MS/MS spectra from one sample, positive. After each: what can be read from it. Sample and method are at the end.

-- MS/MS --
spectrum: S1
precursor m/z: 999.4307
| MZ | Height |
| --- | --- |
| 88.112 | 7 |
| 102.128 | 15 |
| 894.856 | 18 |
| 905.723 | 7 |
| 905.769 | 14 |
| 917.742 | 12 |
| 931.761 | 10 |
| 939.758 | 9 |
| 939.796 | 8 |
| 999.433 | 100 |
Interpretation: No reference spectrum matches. No formula scored well. By mass alone: 102.128 C6H16N+, 88.112 C5H14N+. It comes off at 10.5 min.

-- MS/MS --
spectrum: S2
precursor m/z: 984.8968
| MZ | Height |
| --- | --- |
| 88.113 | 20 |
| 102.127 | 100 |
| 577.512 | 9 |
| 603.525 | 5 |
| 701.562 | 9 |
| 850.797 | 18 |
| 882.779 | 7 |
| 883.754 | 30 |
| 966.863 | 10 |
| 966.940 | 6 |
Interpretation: Tentative composition C63H118NO6+. It comes off at 10.5 min.
Annotated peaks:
- 966.863 C63H114O6+•
- 850.797 C57H104NO3+

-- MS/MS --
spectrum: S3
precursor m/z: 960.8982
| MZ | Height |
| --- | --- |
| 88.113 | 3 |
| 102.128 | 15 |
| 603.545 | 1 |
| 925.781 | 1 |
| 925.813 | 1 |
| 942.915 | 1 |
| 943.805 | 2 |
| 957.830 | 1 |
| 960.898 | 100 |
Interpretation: Tentative composition C61H118NO6+. Likely class: Glycerolipids. It comes off at 10.6 min.

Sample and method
Source: Homo sapiens
Material: plasma
Method: reversed-phase LC-MS QTOF positive mode
Neuropathy: Neuropathy
Clinical group: Diabetic
Title: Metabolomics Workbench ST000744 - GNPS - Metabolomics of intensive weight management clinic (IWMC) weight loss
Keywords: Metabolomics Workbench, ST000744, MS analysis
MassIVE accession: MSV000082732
